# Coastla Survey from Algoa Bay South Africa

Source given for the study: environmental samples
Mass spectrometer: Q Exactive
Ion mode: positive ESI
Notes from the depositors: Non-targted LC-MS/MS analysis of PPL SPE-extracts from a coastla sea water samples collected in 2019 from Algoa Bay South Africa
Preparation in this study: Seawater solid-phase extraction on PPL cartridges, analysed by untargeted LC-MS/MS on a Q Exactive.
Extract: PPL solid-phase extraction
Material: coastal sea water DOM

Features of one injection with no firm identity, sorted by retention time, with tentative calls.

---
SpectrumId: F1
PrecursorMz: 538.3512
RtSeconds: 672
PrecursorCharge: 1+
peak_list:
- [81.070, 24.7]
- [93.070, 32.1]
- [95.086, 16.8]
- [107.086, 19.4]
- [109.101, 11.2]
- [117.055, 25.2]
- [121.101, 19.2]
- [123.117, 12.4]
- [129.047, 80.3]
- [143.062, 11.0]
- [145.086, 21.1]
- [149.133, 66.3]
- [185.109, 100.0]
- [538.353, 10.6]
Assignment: Small ions: 149.133 C11H17+, 145.086 C7H13O3+, 123.117 C9H15+, 121.101 C9H13+, 117.055 C5H9O3+, 109.101 C8H13+, 107.086 C8H11+, 95.086 C7H11+, 93.070 C7H9+, 81.070 C6H9+. Formula candidates: C26H53NO8P+ 0.27.

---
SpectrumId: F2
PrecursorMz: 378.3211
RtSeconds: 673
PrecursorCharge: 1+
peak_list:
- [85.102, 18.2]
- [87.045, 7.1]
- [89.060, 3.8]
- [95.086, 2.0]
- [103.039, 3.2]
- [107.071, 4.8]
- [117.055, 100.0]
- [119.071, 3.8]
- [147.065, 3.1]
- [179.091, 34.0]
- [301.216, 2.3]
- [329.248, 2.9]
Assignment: [M+NH4]+ of C20H40O5; a weak lead is methyl 2-[2-(2-tridecoxyethoxy)ethoxy]acetate, CCCCCCCCCCCCCOCCOCCOCC(=O)OC or something close to it. (p = 0.54).
Ranked candidates for C20H40O5 [M+NH4]+: methyl 2-[2-(2-tridecoxyethoxy)ethoxy]acetate, CCCCCCCCCCCCCOCCOCCOCC(=O)OC (0.54); something else (0.46)
Fragment ions: m/z 179.091 C7H15O5+ loss of C13H29N; m/z 117.055 C5H9O3+; m/z 107.071 C4H11O3+; m/z 87.045 C4H7O2+; m/z 85.102 C6H13+

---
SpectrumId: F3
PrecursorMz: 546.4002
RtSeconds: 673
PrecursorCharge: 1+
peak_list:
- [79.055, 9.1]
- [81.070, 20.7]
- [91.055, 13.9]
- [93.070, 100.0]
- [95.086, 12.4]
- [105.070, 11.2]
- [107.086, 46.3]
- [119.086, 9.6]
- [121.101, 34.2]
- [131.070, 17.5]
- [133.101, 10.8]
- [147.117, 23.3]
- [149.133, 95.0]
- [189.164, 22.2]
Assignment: Best ion formula, uncertain: C29H56NO8+. (p = 0.67).
Fragment ions: m/z 189.164 C14H21+; m/z 149.133 C11H17+; m/z 147.117 C11H15+; m/z 133.101 C10H13+; m/z 131.070 C6H11O3+; m/z 121.101 C9H13+; m/z 119.086 C9H11+; m/z 107.086 C8H11+; m/z 105.070 C8H9+; m/z 95.086 C7H11+; m/z 93.070 C7H9+; m/z 91.055 C7H7+; m/z 81.070 C6H9+; m/z 79.055 C6H7+

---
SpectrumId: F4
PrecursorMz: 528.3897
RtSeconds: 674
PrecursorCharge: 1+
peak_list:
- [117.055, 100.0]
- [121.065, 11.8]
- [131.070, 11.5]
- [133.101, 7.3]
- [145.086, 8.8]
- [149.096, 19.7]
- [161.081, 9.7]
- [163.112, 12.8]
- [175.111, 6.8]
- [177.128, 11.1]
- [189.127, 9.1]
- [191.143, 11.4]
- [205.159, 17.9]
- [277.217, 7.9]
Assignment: Ion C29H54NO7+, likely [M+NH4]+ of C29H50O7; structure open. (p = 0.82).
Fragment ions: m/z 277.217 C18H29O2+; m/z 205.159 C14H21O+; m/z 191.143 C13H19O+; m/z 189.127 C13H17O+; m/z 177.128 C12H17O+; m/z 175.111 C12H15O+; m/z 163.112 C11H15O+; m/z 161.081 C7H13O4+; m/z 149.096 C10H13O+; m/z 145.086 C7H13O3+; m/z 133.101 C10H13+; m/z 131.070 C6H11O3+; m/z 121.065 C8H9O+; m/z 117.055 C5H9O3+

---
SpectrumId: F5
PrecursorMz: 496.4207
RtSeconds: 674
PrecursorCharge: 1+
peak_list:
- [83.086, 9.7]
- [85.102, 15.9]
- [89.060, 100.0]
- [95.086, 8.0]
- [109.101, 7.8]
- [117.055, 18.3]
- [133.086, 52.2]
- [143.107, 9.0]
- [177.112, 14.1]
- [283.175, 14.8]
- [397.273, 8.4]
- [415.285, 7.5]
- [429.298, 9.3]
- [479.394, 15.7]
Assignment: [M+NH4]+ of C26H54O7; a weak lead is 3,6,9,12,15,18-Hexaoxadotriacontan-1-ol, CCCCCCCCCCCCCCOCCOCCOCCOCCOCCOCCO or something close to it. (p = 0.54).
Ranked candidates for C26H54O7 [M+NH4]+: 3,6,9,12,15,18-Hexaoxadotriacontan-1-ol, CCCCCCCCCCCCCCOCCOCCOCCOCCOCCOCCO (0.54); something else (0.46)
Fragment ions: m/z 479.394 C26H55O7+ loss of NH3; m/z 283.175 C12H27O7+; m/z 143.107 C8H15O2+; m/z 117.055 C5H9O3+; m/z 109.101 C8H13+; m/z 95.086 C7H11+; m/z 85.102 C6H13+; m/z 83.086 C6H11+

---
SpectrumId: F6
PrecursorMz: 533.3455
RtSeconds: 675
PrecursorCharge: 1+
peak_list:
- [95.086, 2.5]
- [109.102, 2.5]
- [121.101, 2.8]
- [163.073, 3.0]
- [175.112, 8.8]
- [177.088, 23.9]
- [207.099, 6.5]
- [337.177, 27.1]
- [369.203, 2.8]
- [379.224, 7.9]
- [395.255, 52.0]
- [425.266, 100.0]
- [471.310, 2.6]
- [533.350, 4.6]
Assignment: Best ion formula, uncertain: C29H50NaO7+. This ion alone may not settle the call.

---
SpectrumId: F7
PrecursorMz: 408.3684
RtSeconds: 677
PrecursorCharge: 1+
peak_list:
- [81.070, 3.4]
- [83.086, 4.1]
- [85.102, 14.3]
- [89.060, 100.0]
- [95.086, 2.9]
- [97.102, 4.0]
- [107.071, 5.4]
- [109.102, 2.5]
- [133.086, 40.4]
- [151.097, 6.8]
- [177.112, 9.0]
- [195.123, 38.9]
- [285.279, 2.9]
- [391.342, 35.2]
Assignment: [M+NH4]+ of C22H46O5; a weak lead is 2-[2-[2-(2-tetradecoxyethoxy)ethoxy]ethoxy]ethanol, CCCCCCCCCCCCCCOCCOCCOCCOCCO or something close to it. (p = 0.68).
Ranked candidates for C22H46O5 [M+NH4]+: 2-[2-[2-(2-tetradecoxyethoxy)ethoxy]ethoxy]ethanol, CCCCCCCCCCCCCCOCCOCCOCCOCCO (0.68); something else (0.32)
Fragment ions: m/z 391.342 C22H47O5+ loss of NH3; m/z 195.123 C8H19O5+; m/z 151.097 C6H15O4+; m/z 107.071 C4H11O3+; m/z 97.102 C7H13+; m/z 85.102 C6H13+; m/z 83.086 C6H11+

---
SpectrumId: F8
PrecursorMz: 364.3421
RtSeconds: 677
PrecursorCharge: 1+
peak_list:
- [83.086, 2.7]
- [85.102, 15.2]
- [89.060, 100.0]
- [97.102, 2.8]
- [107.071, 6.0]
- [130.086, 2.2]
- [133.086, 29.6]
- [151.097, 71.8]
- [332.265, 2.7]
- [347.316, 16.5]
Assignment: [M+NH4]+ of C20H42O4; a weak lead is 2-[2-(2-tetradecoxyethoxy)ethoxy]ethanol, CCCCCCCCCCCCCCOCCOCCOCCO or something close to it. (p = 0.61).
Ranked candidates for C20H42O4 [M+NH4]+: 2-[2-(2-tetradecoxyethoxy)ethoxy]ethanol, CCCCCCCCCCCCCCOCCOCCOCCO (0.61); something else (0.39)
Fragment ions: m/z 347.316 C20H43O4+ loss of NH3; m/z 151.097 C6H15O4+; m/z 107.071 C4H11O3+; m/z 85.102 C6H13+

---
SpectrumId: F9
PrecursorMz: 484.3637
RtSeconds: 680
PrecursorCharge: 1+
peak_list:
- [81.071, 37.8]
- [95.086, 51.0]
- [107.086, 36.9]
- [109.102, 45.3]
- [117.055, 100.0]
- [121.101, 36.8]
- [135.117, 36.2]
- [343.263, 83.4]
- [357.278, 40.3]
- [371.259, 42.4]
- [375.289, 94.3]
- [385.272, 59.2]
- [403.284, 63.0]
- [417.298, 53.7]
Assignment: Ion C27H50NO6+, likely [M+NH4]+ of C27H46O6; structure open. This scan alone may not settle the call. (p = 0.86).
Fragment ions: m/z 403.284 C25H39O4+ loss of C2H11NO2; m/z 375.289 C24H39O3+ loss of C3H11NO3; m/z 371.259 C24H35O3+ loss of C3H15NO3; m/z 135.117 C10H15+; m/z 121.101 C9H13+; m/z 117.055 C5H9O3+; m/z 109.102 C8H13+; m/z 107.086 C8H11+; m/z 95.086 C7H11+; m/z 81.071 C6H9+

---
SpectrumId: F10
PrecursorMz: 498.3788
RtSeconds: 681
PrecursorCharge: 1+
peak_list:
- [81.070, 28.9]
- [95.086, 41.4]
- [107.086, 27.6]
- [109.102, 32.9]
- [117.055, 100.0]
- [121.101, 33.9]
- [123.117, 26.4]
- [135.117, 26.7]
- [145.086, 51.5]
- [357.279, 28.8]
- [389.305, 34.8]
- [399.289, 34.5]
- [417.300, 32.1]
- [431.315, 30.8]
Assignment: Best ion formula, uncertain: C28H52NO6+. (p = 0.75).
Fragment ions: m/z 417.300 C26H41O4+ loss of C2H11NO2; m/z 399.289 C26H39O3+ loss of C2H13NO3; m/z 389.305 C25H41O3+ loss of C3H11NO3; m/z 145.086 C7H13O3+; m/z 135.117 C10H15+; m/z 123.117 C9H15+; m/z 121.101 C9H13+; m/z 117.055 C5H9O3+; m/z 109.102 C8H13+; m/z 107.086 C8H11+; m/z 95.086 C7H11+; m/z 81.070 C6H9+

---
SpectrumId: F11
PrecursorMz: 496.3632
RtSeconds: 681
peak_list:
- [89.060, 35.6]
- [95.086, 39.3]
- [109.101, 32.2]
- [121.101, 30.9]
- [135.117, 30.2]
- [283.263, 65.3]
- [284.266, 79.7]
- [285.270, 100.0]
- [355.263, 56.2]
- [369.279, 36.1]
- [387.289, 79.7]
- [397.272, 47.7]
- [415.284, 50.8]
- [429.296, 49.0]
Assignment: Ion C28H50NO6+, likely [M+NH4]+ of C28H46O6; structure open. (p = 0.86).
Fragment ions: m/z 387.289 C25H39O3+ loss of C3H11NO3; m/z 369.279 C25H37O2+ loss of C3H13NO4; m/z 283.263 C18H35O2+; m/z 135.117 C10H15+; m/z 121.101 C9H13+; m/z 109.101 C8H13+; m/z 95.086 C7H11+

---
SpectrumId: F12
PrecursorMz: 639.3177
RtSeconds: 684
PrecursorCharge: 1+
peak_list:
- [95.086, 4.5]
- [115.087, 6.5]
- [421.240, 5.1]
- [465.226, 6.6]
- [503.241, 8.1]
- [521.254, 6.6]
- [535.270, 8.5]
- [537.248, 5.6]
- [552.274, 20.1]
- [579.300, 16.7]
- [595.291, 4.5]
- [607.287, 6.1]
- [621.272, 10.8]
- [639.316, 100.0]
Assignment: Best ion formula, uncertain: C37H43N4O6+. (p = 0.52).
Fragment ions: m/z 639.316 precursor; m/z 535.270 C33H35N4O3+ loss of C4H8O3; m/z 521.254 C32H33N4O3+ loss of C5H10O3; m/z 503.241 C29H33N3O5+•; m/z 465.226 C26H31N3O5+•; m/z 115.087 C5H11N2O+; m/z 95.086 C7H11+

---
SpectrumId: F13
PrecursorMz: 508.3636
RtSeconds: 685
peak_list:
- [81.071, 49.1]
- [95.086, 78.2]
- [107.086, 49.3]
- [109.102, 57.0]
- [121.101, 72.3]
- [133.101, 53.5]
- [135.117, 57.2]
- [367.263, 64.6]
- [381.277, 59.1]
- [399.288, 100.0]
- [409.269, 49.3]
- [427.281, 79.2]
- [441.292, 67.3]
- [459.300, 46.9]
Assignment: Small ions: 135.117 C10H15+, 133.101 C10H13+, 121.101 C9H13+, 109.102 C8H13+, 107.086 C8H11+, 95.086 C7H11+.

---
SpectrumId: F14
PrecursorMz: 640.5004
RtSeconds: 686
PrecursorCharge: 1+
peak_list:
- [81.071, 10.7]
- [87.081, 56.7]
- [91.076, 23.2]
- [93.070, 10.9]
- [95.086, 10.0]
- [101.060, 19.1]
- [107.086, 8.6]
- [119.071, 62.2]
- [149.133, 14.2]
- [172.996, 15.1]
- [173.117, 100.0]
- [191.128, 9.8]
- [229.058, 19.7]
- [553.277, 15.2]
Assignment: Small ions: 173.117 C9H17O3+, 149.133 C11H17+, 119.071 C5H11O3+, 107.086 C8H11+, 101.060 C5H9O2+, 93.070 C7H9+, 91.076 C4H11O2+, 87.081 C5H11O+.

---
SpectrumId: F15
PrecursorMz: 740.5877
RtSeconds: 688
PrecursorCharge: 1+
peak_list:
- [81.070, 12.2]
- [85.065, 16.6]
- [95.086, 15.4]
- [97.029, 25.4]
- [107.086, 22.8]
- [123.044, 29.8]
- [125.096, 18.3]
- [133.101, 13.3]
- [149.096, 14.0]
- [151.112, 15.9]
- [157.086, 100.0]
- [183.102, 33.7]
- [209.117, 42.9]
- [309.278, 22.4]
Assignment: Small ions: 157.086 C8H13O3+, 151.112 C10H15O+, 149.096 C10H13O+, 133.101 C10H13+, 125.096 C8H13O+, 123.044 C7H7O2+, 107.086 C8H11+, 97.029 C5H5O2+, 95.086 C7H11+, 85.065 C5H9O+, 81.070 C6H9+. Formula candidates: C39H82NO11+ 0.39.

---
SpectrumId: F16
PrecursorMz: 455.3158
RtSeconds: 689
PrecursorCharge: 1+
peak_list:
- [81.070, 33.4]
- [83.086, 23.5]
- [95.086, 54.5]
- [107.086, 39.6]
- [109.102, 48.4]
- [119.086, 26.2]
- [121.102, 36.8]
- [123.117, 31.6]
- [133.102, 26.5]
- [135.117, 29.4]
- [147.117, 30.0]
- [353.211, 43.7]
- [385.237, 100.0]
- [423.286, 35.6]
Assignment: Formula candidates: C29H43O4+ 0.77. If C29H43O4+: main product ions: 385.237 C24H33O4+, 353.211 C23H29O3+, 147.117 C11H15+, 135.117 C10H15+, 133.102 C10H13+, 123.117 C9H15+, 121.102 C9H13+, 119.086 C9H11+, 109.102 C8H13+, 107.086 C8H11+, 95.086 C7H11+, 83.086 C6H11+, 81.070 C6H9+. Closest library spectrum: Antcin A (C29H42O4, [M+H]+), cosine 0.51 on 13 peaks; too weak to name it.

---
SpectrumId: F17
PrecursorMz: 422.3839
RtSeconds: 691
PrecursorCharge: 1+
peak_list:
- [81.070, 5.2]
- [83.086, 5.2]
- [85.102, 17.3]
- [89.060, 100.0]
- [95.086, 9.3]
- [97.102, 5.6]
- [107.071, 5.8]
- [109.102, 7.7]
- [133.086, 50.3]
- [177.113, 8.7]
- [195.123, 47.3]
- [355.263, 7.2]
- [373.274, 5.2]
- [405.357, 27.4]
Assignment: Ion C23H52NO5+, likely [M+NH4]+ of C23H48O5; structure open. This scan alone may not settle the call. (p = 0.76).
Ranked candidates for C23H48O5 [M+NH4]+: 2-[2-[2-(2-pentadecoxyethoxy)ethoxy]ethoxy]ethanol, CCCCCCCCCCCCCCCOCCOCCOCCOCCO (0.39); something else (0.61)
Fragment ions: m/z 405.357 C23H49O5+ loss of NH3; m/z 195.123 C8H19O5+; m/z 109.102 C8H13+; m/z 107.071 C4H11O3+; m/z 97.102 C7H13+; m/z 95.086 C7H11+; m/z 85.102 C6H13+; m/z 83.086 C6H11+; m/z 81.070 C6H9+

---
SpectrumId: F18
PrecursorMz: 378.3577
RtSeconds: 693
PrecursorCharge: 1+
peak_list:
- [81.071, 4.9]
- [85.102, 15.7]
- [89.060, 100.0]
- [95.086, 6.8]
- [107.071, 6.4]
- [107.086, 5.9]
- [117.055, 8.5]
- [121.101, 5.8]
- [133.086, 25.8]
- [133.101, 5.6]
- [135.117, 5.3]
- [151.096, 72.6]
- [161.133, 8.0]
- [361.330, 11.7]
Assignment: [M+NH4]+ of C21H44O4; a weak lead is 2-[2-(2-pentadecoxyethoxy)ethoxy]ethanol, CCCCCCCCCCCCCCCOCCOCCOCCO or something close to it. Class: Organooxygen compounds. (p = 0.62).
Ranked candidates for C21H44O4 [M+NH4]+: 2-[2-(2-pentadecoxyethoxy)ethoxy]ethanol, CCCCCCCCCCCCCCCOCCOCCOCCO (0.62); something else (0.38)
Fragment ions: m/z 161.133 C12H17+; m/z 151.096 C6H15O4+; m/z 135.117 C10H15+; m/z 133.101 C10H13+; m/z 121.101 C9H13+; m/z 117.055 C5H9O3+; m/z 107.086 C8H11+; m/z 107.071 C4H11O3+; m/z 95.086 C7H11+; m/z 85.102 C6H13+; m/z 81.071 C6H9+

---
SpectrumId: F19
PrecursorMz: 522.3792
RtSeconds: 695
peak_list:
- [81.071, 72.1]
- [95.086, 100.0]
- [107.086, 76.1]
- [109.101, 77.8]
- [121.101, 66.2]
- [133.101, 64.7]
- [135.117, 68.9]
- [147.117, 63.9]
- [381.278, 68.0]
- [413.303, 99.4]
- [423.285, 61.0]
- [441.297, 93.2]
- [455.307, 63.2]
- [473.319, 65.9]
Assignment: Ion C30H52NO6+, likely [M+NH4]+ of C30H48O6; structure open. (p = 0.86).
Fragment ions: m/z 147.117 C11H15+; m/z 135.117 C10H15+; m/z 133.101 C10H13+; m/z 121.101 C9H13+; m/z 109.101 C8H13+; m/z 107.086 C8H11+; m/z 95.086 C7H11+; m/z 81.071 C6H9+

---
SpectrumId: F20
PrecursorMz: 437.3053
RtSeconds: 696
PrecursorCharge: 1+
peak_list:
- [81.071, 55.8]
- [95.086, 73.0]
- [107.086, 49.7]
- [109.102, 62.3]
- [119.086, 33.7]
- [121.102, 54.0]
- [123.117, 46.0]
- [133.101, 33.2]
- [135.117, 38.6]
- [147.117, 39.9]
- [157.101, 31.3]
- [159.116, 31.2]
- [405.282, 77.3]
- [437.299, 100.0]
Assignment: Small ions: 157.101 C12H13+, 147.117 C11H15+, 135.117 C10H15+, 133.101 C10H13+, 123.117 C9H15+, 121.102 C9H13+, 119.086 C9H11+, 109.102 C8H13+, 107.086 C8H11+, 95.086 C7H11+.

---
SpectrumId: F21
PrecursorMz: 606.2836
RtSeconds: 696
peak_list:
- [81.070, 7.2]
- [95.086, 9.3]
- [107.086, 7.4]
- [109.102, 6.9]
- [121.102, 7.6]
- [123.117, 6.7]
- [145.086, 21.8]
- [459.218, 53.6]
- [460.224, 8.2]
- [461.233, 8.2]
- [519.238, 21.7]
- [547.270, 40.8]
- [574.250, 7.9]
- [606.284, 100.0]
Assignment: Small ions: 145.086 C7H13O3+, 123.117 C9H15+, 121.102 C9H13+, 109.102 C8H13+, 95.086 C7H11+, 81.070 C6H9+.

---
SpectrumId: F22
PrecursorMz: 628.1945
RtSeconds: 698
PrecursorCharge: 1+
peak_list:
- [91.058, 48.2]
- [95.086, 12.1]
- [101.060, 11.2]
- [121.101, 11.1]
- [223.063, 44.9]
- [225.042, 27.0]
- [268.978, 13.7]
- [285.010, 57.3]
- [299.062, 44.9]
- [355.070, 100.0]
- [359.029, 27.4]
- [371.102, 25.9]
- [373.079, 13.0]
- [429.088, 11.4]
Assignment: Likely siloxane background ion. (p = 0.95)

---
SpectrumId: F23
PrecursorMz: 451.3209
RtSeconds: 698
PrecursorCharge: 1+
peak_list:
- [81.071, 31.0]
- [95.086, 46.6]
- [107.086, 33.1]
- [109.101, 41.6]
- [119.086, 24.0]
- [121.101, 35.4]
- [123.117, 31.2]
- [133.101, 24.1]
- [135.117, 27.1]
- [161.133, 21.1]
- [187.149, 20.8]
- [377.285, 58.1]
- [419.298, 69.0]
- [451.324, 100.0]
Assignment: Small ions: 161.133 C12H17+, 135.117 C10H15+, 133.101 C10H13+, 123.117 C9H15+, 121.101 C9H13+, 119.086 C9H11+, 109.101 C8H13+, 107.086 C8H11+, 95.086 C7H11+.

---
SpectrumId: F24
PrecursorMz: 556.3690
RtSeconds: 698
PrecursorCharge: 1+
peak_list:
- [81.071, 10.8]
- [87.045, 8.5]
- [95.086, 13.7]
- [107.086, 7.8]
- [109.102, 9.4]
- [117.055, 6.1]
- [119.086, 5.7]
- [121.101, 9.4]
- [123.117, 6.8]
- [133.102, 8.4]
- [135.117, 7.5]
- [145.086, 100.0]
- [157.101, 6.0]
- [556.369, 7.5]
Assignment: Formula candidates: C26H54NO11+ 0.67. If right, neutral C26H50O11, [M+NH4]+. If C26H54NO11+: assigned ions: 157.101 C12H13+, 145.086 C7H13O3+, 135.117 C10H15+, 133.102 C10H13+, 123.117 C9H15+, 121.101 C9H13+, 119.086 C9H11+, 117.055 C5H9O3+, 109.102 C8H13+, 107.086 C8H11+, 95.086 C7H11+, 87.045 C4H7O2+, 81.071 C6H9+.

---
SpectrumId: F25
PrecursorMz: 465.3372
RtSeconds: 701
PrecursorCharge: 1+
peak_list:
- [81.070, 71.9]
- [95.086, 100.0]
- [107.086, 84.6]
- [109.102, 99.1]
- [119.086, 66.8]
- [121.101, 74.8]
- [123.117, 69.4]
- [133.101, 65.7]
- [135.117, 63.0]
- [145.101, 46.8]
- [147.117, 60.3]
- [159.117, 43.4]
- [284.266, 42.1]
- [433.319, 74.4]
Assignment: Small ions: 159.117 C12H15+, 147.117 C11H15+, 145.101 C11H13+, 135.117 C10H15+, 133.101 C10H13+, 123.117 C9H15+, 121.101 C9H13+, 119.086 C9H11+, 109.102 C8H13+, 107.086 C8H11+, 95.086 C7H11+, 81.070 C6H9+. Formula candidates: C31H45O3+ 0.31.

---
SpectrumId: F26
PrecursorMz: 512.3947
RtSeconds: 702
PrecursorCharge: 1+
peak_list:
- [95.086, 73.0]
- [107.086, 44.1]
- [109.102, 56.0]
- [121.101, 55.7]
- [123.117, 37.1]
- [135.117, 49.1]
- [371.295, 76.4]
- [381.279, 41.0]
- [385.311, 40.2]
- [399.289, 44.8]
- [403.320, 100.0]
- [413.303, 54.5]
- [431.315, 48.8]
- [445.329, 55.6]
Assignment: Ion C29H54NO6+, likely [M+NH4]+ of C29H50O6; structure open. (p = 0.83).
Fragment ions: m/z 399.289 C26H39O3+ loss of C3H15NO3; m/z 385.311 C26H41O2+ loss of C3H13NO4; m/z 381.279 C26H37O2+ loss of C3H17NO4; m/z 135.117 C10H15+; m/z 123.117 C9H15+; m/z 121.101 C9H13+; m/z 109.102 C8H13+; m/z 107.086 C8H11+; m/z 95.086 C7H11+

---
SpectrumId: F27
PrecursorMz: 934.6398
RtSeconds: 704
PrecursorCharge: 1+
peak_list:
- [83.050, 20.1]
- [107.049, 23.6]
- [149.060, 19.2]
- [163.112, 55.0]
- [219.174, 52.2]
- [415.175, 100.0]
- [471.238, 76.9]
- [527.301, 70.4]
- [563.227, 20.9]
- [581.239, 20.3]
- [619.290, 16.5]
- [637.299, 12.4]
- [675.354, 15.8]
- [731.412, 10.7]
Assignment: Likely CC(C)(C)c1cc(CCC(=O)OCC(CO)(COC(=O)CCc2cc(C(C)(C)C)c(O)c(C(C)(C)C)c2)COC(=O)CCc2cc(C(C)(C)C)c(O)c(C(C)(C)C)c2)cc(C(C)(C)C)c1O (C56H84O10, [M+NH4]+). (p = 0.74).
Ranked candidates for C56H84O10 [M+NH4]+: CC(C)(C)c1cc(CCC(=O)OCC(CO)(COC(=O)CCc2cc(C(C)(C)C)c(O)c(C(C)(C)C)c2)COC(=O)CCc2cc(C(C)(C)C)c(O)c(C(C)(C)C)c2)cc(C(C)(C)C)c1O (0.74); something else (0.26)
Fragment ions: m/z 581.239 C32H37O10+; m/z 527.301 C31H43O7+; m/z 471.238 C27H35O7+; m/z 415.175 C23H27O7+; m/z 219.174 C15H23O+ from *Cc1cc(C(C)(C)C)c(O)c(C(C)(C)C)c1; m/z 163.112 C11H15O+; m/z 149.060 C9H9O2+; m/z 107.049 C7H7O+ hydroxybenzyl; m/z 83.050 C5H7O+

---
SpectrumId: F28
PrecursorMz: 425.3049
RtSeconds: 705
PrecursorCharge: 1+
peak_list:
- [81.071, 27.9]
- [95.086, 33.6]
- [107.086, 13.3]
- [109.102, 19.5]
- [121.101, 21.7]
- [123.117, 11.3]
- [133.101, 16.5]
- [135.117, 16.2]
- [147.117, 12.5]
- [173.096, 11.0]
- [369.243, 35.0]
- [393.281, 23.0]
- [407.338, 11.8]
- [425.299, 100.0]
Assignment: Precursor loses C4H8 to 369.243. Small ions: 147.117 C11H15+, 135.117 C10H15+, 133.101 C10H13+, 123.117 C9H15+, 121.101 C9H13+, 109.102 C8H13+, 107.086 C8H11+, 95.086 C7H11+.

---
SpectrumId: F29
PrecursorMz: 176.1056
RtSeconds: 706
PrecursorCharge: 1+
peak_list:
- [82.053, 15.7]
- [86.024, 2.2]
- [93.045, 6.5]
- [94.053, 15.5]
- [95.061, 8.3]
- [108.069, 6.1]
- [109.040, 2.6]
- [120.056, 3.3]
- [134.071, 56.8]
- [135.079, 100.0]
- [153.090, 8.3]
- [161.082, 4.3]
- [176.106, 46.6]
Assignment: Small ions: 134.071 C7H8N3+.
